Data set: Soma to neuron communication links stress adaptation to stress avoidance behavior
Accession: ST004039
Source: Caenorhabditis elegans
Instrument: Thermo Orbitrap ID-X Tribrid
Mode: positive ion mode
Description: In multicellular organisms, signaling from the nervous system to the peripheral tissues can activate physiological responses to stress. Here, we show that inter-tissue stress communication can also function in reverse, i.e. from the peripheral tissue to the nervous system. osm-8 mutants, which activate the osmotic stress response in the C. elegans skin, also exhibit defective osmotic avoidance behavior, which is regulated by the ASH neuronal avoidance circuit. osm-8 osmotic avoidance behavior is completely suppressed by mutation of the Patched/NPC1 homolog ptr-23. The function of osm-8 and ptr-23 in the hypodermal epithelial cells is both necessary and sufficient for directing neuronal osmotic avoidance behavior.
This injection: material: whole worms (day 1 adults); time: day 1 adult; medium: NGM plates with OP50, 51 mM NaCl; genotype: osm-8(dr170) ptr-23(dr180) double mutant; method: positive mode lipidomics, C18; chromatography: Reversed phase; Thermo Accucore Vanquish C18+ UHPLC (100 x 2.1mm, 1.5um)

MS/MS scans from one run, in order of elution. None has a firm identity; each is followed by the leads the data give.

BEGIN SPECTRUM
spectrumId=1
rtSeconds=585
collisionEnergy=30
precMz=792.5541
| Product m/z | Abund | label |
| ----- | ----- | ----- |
| 86.097 | 5 | C5H12N+ |
| 95.085 | 7 | C7H11+ |
| 146.981 | 7 |  |
| 170.058 | 14 | C4H13NO4P+ |
| 184.073 | 100 | C5H15NO4P+ |
| 337.273 | 7 | C21H37O3+ |
| 623.502 | 20 | C41H67O4+ loss of C4H12NO4P |
END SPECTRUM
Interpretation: C45H79NO8P+; most likely C45H78NO8P as [M+H]+. No structure assigned.
Chance of each structure for C45H78NO8P [M+H]+: PE-NMe2(18:2(9Z,12Z)/20:4(5Z,8Z,11Z,14Z)), CCCCCC=CCC=CCC=CCC=CCCCC(=O)OC(COC(=O)CCCCCCCC=CCC=CCCCCC)COP(=O)(O)OCCN(C)C: 0.25; PE-NMe2(20:4(5Z,8Z,11Z,14Z)/18:2(9Z,12Z)), CCCCCC=CCC=CCC=CCC=CCCCC(=O)OCC(COP(=O)(O)OCCN(C)C)OC(=O)CCCCCCCC=CCC=CCCCCC: 0.23; other: 0.52

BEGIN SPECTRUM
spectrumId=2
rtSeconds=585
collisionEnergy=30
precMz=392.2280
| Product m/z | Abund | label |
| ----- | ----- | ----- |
| 55.955 | 6 |  |
| 57.070 | 10 | C4H9+ |
| 71.086 | 21 | C5H11+ |
| 81.079 | 7 |  |
| 88.112 | 10 | C5H14N+ |
| 146.172 | 7 |  |
| 149.023 | 100 | C8H5O3+ |
| 150.026 | 55 |  |
| 167.034 | 13 | C8H7O4+ |
| 191.208 | 7 |  |
END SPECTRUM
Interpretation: Tentative composition C18H34NO8+. This ion alone may not settle the call. The spectrum may be mixed.

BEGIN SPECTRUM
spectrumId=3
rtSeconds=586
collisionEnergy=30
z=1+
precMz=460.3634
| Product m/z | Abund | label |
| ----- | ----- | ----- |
| 88.112 | 51 |  |
| 159.066 | 100 | C7H11O4+ |
| 244.284 | 42 |  |
| 327.242 | 51 |  |
| 357.238 | 54 |  |
| 383.314 | 84 | C23H43O4+ loss of C2H7NO2 |
END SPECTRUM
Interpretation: Tentative composition C25H50NO6+. The spectrum may be mixed.

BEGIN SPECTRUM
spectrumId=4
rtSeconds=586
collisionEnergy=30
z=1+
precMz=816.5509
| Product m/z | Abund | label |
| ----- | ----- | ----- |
| 86.096 | 10 | C5H12N+ |
| 133.102 | 5 |  |
| 146.982 | 50 | C2H5NaO4P+ |
| 184.073 | 100 |  |
| 185.076 | 5 |  |
| 259.114 | 5 |  |
| 263.132 | 5 |  |
| 368.001 | 4 |  |
| 483.704 | 4 |  |
| 511.760 | 4 |  |
| 602.520 | 6 |  |
| 613.513 | 8 |  |
| 634.490 | 15 | C40H67NaO4+• |
| 635.492 | 27 |  |
| 649.518 | 13 | C43H69O4+ loss of C2H11NNaO4P |
| 735.026 | 5 |  |
| 758.482 | 6 |  |
| 759.482 | 10 |  |
END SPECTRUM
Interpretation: Tentative composition C45H80NNaO8P+. Class: Glycerophospholipids.

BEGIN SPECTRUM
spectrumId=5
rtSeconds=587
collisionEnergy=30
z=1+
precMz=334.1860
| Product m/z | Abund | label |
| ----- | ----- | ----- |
| 50.001 | 45 |  |
| 95.085 | 48 | C7H11+ |
| 97.065 | 100 | C6H9O+ |
| 99.043 | 47 | C5H7O2+ |
| 101.060 | 43 | C5H9O2+ |
| 113.059 | 62 | C6H9O2+ |
| 115.075 | 74 | C6H11O2+ |
END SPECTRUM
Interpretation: C15H28NO7+; most likely C15H24O7 as [M+NH4]+. No structure assigned.

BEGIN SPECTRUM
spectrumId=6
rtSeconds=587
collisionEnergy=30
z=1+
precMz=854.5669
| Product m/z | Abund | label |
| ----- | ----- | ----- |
| 146.982 | 67 | C2H5NaO4P+ |
| 184.073 | 19 |  |
| 363.291 | 4 |  |
| 491.256 | 3 |  |
| 649.516 | 8 |  |
| 671.501 | 100 |  |
| 672.502 | 9 |  |
| 795.491 | 26 | C45H73NaO8P+ loss of C3H9N |
| 854.566 | 14 | C48H82NNaO8P+ (precursor) |
END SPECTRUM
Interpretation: C48H82NNaO8P+; most likely C48H82NO8P as [M+Na]+. No structure assigned.

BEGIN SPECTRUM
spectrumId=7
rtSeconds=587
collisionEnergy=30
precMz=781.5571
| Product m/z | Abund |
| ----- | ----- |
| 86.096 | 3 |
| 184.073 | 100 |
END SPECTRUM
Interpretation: Lipid PC 36:5 (C44H78NO8P, [M+H]+); chains and positions are not fixed. The selected precursor is its M+1 isotope peak.

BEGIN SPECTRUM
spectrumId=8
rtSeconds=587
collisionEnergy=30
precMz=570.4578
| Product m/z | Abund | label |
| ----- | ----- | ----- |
| 85.101 | 34 | C6H13+ |
| 89.060 | 100 | C4H9O2+ |
| 95.085 | 49 | C7H11+ |
| 109.102 | 31 | C8H13+ |
| 133.086 | 77 | C6H13O3+ |
| 225.222 | 27 |  |
| 272.298 | 38 |  |
END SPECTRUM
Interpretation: C29H64NO9+; most likely C29H60O9 as [M+NH4]+. No structure assigned. A better scan would help confirm this. The spectrum may be mixed.
Chance of each structure for C29H60O9 [M+NH4]+: CCCCCCCCCCCCCOCCOCCOCCOCCOCCOCCOCCOCCO: 0.19; CCCCCCCCCCCCOCC(C)OCCOCCOCCOCCOCCOCCOCCO: 0.03; CC(C)CCCCCCCCCCOCCOCCOCCOCCOCCOCCOCCOCCO: 0.03; other: 0.75

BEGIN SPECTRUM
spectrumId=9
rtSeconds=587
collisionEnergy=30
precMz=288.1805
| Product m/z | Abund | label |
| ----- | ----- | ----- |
| 86.888 | 19 |  |
| 88.076 | 51 | C4H10NO+ |
| 106.086 | 100 | C4H12NO2+ loss of C10H14O3 |
| 223.886 | 19 |  |
| 227.200 | 28 |  |
| 268.888 | 23 |  |
END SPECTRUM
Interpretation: Tentative composition C14H26NO5+. A better scan would help confirm this. The spectrum may be mixed.

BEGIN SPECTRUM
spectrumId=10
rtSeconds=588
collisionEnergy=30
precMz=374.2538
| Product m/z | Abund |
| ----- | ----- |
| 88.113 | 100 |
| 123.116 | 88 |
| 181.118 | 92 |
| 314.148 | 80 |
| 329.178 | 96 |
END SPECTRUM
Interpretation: Tentative composition C19H36NO6+. A better scan would help confirm this. Much of the strong signal is not assigned to this ion. The spectrum may be mixed.

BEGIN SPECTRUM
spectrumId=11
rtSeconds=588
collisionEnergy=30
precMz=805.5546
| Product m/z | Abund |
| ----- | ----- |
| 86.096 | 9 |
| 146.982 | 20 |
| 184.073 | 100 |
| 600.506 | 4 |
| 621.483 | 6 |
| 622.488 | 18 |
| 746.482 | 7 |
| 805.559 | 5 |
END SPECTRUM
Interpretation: Ion formula C44H80NNaO8P+; adduct and structure open. The selected precursor is its M+1 isotope peak.

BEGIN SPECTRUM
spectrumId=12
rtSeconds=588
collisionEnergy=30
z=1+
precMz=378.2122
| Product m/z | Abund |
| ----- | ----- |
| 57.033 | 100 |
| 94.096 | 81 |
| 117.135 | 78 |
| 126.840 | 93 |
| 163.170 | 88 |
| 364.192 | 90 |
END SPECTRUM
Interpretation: Ion formula C17H32NO8+; adduct and structure open. A better scan would help confirm this. Much of the strong signal is not assigned to this ion.

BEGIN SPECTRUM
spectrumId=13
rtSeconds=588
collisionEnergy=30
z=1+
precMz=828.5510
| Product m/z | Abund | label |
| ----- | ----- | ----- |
| 93.069 | 4 | C7H9+ |
| 146.982 | 58 | C2H5NaO4P+ |
| 169.143 | 4 |  |
| 184.073 | 42 |  |
| 339.289 | 8 | C21H39O3+ |
| 623.500 | 12 |  |
| 645.484 | 100 |  |
| 646.482 | 8 |  |
| 769.475 | 31 | C43H71NaO8P+ loss of C3H9N |
| 828.560 | 10 |  |
END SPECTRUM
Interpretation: Tentatively the lipid PC 38:6 (C46H80NO8P, [M+Na]+).

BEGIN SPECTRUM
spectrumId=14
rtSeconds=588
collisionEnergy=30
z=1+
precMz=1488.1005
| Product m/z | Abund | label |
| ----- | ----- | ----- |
| 184.073 | 100 | C5H15NO4P+ |
| 185.077 | 7 |  |
| 252.287 | 4 |  |
| 547.688 | 4 |  |
| 716.337 | 3 |  |
| 744.839 | 3 |  |
| 745.553 | 6 |  |
| 1149.787 | 4 |  |
| 1196.864 | 4 |  |
END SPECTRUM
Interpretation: Tentative composition C82H157N2O16P2+.

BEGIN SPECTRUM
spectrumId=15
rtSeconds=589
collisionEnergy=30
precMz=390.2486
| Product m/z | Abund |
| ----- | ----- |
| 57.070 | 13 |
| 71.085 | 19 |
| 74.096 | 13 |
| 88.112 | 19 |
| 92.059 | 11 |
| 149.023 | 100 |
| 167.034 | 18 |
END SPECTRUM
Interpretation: Small ions: 149.023 C8H5O3+, 88.112 C5H14N+, 74.096 C4H12N+, 71.085 C5H11+, 57.070 C4H9+. Commonly read as 149.023 (phthalate), though other structures fit. No confident formula. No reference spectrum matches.

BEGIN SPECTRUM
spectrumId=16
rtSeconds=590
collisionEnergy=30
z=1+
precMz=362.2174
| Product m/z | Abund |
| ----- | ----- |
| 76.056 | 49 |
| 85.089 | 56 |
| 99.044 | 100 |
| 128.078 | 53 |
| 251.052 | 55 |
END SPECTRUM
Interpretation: Tentative composition C17H32NO7+. A better scan would help confirm this. Much of the strong signal is not assigned to this ion.

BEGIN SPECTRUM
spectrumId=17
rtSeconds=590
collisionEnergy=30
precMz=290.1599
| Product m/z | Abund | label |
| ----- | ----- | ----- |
| 84.935 | 27 |  |
| 127.074 | 27 | C7H11O2+ loss of C6H13NO4 |
| 157.123 | 29 |  |
| 169.086 | 100 | C9H13O3+ loss of C4H11NO3 |
| 251.902 | 27 |  |
| 272.713 | 25 |  |
END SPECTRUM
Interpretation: C13H24NO6+; most likely C13H20O6 as [M+NH4]+. No structure assigned. A better scan would help confirm this.

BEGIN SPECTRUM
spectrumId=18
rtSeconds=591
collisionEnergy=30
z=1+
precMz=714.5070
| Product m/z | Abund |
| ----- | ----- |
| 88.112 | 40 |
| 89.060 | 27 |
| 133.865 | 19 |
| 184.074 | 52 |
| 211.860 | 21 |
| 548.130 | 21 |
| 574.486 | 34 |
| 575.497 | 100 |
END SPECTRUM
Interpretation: Ion formula C39H73NO8P+; adduct and structure open. A better scan would help confirm this.

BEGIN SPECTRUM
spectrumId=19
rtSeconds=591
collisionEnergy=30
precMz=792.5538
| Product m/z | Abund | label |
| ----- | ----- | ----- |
| 83.086 | 6 | C6H11+ |
| 91.054 | 10 | C7H7+ |
| 93.070 | 13 | C7H9+ |
| 95.085 | 23 | C7H11+ |
| 97.101 | 8 | C7H13+ |
| 105.070 | 8 | C8H9+ |
| 107.086 | 11 | C8H11+ |
| 109.101 | 14 | C8H13+ |
| 117.070 | 9 | C9H9+ |
| 119.085 | 10 | C9H11+ |
| 121.101 | 12 | C9H13+ |
| 131.086 | 10 | C10H11+ |
| 133.101 | 9 | C10H13+ |
| 135.117 | 6 | C10H15+ |
| 145.102 | 8 | C11H13+ |
| 149.133 | 5 | C11H17+ |
| 159.117 | 5 | C12H15+ |
| 163.146 | 4 |  |
| 170.058 | 64 | C4H13NO4P+ |
| 184.073 | 72 | C5H15NO4P+ |
| 201.164 | 7 | C15H21+ |
| 265.253 | 8 |  |
| 339.289 | 61 | C21H39O3+ |
| 393.299 | 5 | C24H41O4+ |
| 623.374 | 5 |  |
| 623.503 | 100 | C41H67O4+ loss of C4H12NO4P |
| 623.625 | 6 |  |
| 624.513 | 10 | C44H66NO+ loss of CH13O7P |
END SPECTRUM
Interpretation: C45H79NO8P+; most likely C45H78NO8P as [M+H]+. No structure assigned.
Chance of each structure for C45H78NO8P [M+H]+: PE-NMe2(20:5(5Z,8Z,11Z,14Z,17Z)/18:1(9Z)), CCC=CCC=CCC=CCC=CCC=CCCCC(=O)OCC(COP(=O)(O)OCCN(C)C)OC(=O)CCCCCCCC=CCCCCCCCC: 0.07; PE-NMe2(18:1(9Z)/20:5(5Z,8Z,11Z,14Z,17Z)), CCC=CCC=CCC=CCC=CCC=CCCCC(=O)OC(COC(=O)CCCCCCCC=CCCCCCCCC)COP(=O)(O)OCCN(C)C: 0.05; other: 0.88
